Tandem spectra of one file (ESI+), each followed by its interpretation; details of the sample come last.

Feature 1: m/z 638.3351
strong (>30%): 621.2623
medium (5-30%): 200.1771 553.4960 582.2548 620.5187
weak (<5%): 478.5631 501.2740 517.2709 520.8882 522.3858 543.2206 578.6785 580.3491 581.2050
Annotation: Ion formula probably C33H54NO7P2+. Another ion of the same compound would help confirm this. Some main peaks are unassigned, so the spectrum may be mixed. tR 715 s.

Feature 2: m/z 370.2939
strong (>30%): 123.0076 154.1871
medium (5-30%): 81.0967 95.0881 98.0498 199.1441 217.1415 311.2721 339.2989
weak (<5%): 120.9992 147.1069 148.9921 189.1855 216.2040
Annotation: Ion formula probably C21H40NO4+. tR 725 s.

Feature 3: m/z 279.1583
strong (>30%): 149.0231 [C8H5O3+]
medium (5-30%): 95.0852 [C7H11+] 109.1009 [C8H13+] 123.1165 [C9H15+] 137.1321 [C10H17+]
weak (<5%): 151.1482 173.1320 191.1431 195.1388 209.1539 220.9695
Annotation: [M+H]+ of C16H22O4; a weak lead is Dibutyl phthalate, CCCCOC(=O)c1ccccc1C(=O)OCCCC or something close to it. Class: Benzene and substituted derivatives. (p = 0.50). tR 740 s.
Candidates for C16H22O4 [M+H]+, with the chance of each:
  Dibutyl phthalate, CCCCOC(=O)c1ccccc1C(=O)OCCCC: 0.50
  Diisobutyl phthalate, CC(C)COC(=O)c1ccccc1C(=O)OCC(C)C: 0.07
  MEHP, CCCCC(CC)COC(=O)c1ccccc1C(=O)O: 0.05
  other: 0.38

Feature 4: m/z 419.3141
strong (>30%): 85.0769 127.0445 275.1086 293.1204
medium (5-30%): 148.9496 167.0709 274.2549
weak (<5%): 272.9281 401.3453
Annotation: Ion formula C26H43O4+; adduct and structure open. This scan alone may not settle the call. Some main peaks are unassigned, so the spectrum may be mixed. tR 749 s.

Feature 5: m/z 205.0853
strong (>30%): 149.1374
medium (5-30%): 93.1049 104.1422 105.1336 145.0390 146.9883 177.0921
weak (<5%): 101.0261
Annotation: Ion formula C12H13O3+; adduct and structure open. This scan alone may not settle the call. Some main peaks are unassigned, so the spectrum may be mixed. tR 753 s.

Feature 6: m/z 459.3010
strong (>30%): 291.1138 [C16H20O3P+] 347.1763 [C20H28O3P+]
medium (5-30%): 403.2380 [C24H36O3P+]
weak (<5%): 235.0517
Annotation: Ion formula probably C28H44O3P+. Class: Benzene and substituted derivatives. (p = 0.78). tR 765 s.
Candidates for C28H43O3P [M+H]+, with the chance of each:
  bis(2,4-ditert-butylphenyl) hydrogen phosphite, CC(C)(C)c1ccc(OP(O)Oc2ccc(C(C)(C)C)cc2C(C)(C)C)c(C(C)(C)C)c1: 0.45
  other: 0.55

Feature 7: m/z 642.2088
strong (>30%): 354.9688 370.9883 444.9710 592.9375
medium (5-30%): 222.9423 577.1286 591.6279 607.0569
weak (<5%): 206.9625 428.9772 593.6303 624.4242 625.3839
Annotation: Likely siloxane background ion. This scan alone may not settle the call. (p = 0.93). tR 772 s.

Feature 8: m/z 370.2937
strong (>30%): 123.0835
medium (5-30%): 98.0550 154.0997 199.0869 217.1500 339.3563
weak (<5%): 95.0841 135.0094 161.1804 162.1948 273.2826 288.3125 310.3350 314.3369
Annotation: Ion formula probably C21H40NO4+. This scan alone may not settle the call. Some main peaks are unassigned, so the spectrum may be mixed. tR 787 s.

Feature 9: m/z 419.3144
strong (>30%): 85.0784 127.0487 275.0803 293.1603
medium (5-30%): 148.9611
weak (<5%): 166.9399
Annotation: Ion formula C26H43O4+; adduct and structure open. This scan alone may not settle the call. Some main peaks are unassigned, so the spectrum may be mixed. tR 794 s.

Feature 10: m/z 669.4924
strong (>30%): 486.4270 610.4190 [C32H62NNaO6P+]
medium (5-30%): 146.9816 [C2H5NaO4P+]
weak (<5%): 446.4347 464.4454 669.4973 [C35H71N2NaO6P+ (precursor)]
Annotation: A weak lead: SM 30:1;O2, C35H71N2O6P, [M+Na]+. (p = 0.54). tR 797 s.

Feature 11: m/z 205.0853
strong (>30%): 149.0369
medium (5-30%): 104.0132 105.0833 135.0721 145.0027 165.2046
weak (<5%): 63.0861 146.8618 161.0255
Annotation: Ion formula probably C12H13O3+. This scan alone may not settle the call. Some main peaks are unassigned, so the spectrum may be mixed. tR 801 s.

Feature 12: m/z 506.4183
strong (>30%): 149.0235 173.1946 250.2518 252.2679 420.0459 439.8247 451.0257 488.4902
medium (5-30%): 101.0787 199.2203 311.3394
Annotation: Ion formula probably C31H56NO4+. tR 807 s.

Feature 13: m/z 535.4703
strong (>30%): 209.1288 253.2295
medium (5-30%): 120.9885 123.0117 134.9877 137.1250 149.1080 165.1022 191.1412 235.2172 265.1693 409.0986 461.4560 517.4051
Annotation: Ion formula C34H63O4+; adduct and structure open. This scan alone may not settle the call. Some main peaks are unassigned, so the spectrum may be mixed. tR 814 s.

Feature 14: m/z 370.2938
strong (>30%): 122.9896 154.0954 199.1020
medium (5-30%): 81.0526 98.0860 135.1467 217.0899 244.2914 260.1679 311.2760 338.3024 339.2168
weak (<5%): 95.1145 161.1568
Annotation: Ion formula probably C21H40NO4+. This scan alone may not settle the call. Some main peaks are unassigned, so the spectrum may be mixed. tR 815 s.

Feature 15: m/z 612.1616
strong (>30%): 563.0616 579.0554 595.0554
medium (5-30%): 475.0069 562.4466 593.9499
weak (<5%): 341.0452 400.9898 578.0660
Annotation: Likely siloxane background ion. This scan alone may not settle the call. (p = 0.93). tR 829 s.

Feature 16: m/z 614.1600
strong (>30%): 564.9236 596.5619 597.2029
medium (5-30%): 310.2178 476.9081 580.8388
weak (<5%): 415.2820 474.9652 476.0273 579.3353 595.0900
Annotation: Likely siloxane background ion. This scan alone may not settle the call. (p = 0.93). tR 839 s.

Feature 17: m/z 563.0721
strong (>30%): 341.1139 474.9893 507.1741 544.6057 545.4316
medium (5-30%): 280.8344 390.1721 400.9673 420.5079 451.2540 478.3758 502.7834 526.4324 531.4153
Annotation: Likely siloxane background ion. This scan alone may not settle the call. (p = 0.93). tR 840 s.

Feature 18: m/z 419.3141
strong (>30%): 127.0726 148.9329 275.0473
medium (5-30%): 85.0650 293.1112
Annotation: Ion formula probably C26H43O4+. This scan alone may not settle the call. Some main peaks are unassigned, so the spectrum may be mixed. tR 842 s.

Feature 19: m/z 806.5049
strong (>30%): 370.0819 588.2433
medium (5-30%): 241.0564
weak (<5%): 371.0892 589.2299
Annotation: Ion formula probably C48H69N3NaO6+. This scan alone may not settle the call. tR 843 s.

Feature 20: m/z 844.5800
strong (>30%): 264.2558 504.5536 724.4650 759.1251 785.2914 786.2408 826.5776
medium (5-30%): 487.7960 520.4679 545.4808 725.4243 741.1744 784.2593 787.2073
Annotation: Ion formula probably C49H83NO8P+. This scan alone may not settle the call. tR 856 s.

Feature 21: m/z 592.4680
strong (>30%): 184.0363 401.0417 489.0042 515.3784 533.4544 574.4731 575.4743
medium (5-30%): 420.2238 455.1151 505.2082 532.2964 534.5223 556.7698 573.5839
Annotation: Ion formula C32H67NO6P+; adduct and structure open. This scan alone may not settle the call. Some main peaks are unassigned, so the spectrum may be mixed. tR 859 s.

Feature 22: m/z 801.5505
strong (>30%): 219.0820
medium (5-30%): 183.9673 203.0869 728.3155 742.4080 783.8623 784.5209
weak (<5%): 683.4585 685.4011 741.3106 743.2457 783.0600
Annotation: Ion formula probably C48H73N4O6+. Another ion of the same compound would help confirm this. tR 860 s.

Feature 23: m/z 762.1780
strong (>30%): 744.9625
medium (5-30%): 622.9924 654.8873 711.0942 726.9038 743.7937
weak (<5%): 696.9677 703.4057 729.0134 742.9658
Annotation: Likely siloxane background ion. This scan alone may not settle the call. (p = 0.93). tR 871 s.

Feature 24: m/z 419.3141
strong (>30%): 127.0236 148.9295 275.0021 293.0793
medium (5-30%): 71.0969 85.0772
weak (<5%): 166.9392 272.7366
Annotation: Ion formula C26H43O4+; adduct and structure open. This scan alone may not settle the call. Some main peaks are unassigned, so the spectrum may be mixed. tR 891 s.

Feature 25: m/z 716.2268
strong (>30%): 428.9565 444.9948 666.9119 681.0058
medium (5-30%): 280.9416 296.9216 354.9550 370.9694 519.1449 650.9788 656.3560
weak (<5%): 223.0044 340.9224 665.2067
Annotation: Likely siloxane background ion. This scan alone may not settle the call. (p = 0.93). tR 892 s.

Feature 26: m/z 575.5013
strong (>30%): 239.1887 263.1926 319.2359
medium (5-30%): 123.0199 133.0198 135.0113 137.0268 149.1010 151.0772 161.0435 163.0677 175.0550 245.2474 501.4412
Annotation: Ion formula C37H67O4+; adduct and structure open. This scan alone may not settle the call. Some main peaks are unassigned, so the spectrum may be mixed. tR 893 s.

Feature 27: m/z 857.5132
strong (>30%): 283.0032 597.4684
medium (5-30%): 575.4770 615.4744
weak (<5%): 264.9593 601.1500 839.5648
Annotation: Ion formula probably C43H79NaO13P+. This scan alone may not settle the call. tR 904 s.

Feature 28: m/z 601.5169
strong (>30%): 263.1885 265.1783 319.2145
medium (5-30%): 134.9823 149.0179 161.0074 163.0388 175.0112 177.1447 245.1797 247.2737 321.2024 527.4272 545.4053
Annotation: Ion formula probably C39H69O4+. Some main peaks are unassigned, so the spectrum may be mixed. tR 912 s.

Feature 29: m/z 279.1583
strong (>30%): 149.0231 [C8H5O3+]
Annotation: C16H23O4+; most likely C16H22O4 as [M+H]+. No structure assigned. (p = 0.78). tR 919 s.
Candidates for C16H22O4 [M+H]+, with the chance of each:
  Dibutyl phthalate, CCCCOC(=O)c1ccccc1C(=O)OCCCC: 0.27
  Diisobutyl phthalate, CC(C)COC(=O)c1ccccc1C(=O)OCC(C)C: 0.08
  Octyl hydrogen phthalate, CCCCCCCCOC(=O)c1ccccc1C(=O)O: 0.07
  other: 0.58

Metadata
Organism or sample type: Homo sapiens
Instrument: LTQ Velos ETD
Study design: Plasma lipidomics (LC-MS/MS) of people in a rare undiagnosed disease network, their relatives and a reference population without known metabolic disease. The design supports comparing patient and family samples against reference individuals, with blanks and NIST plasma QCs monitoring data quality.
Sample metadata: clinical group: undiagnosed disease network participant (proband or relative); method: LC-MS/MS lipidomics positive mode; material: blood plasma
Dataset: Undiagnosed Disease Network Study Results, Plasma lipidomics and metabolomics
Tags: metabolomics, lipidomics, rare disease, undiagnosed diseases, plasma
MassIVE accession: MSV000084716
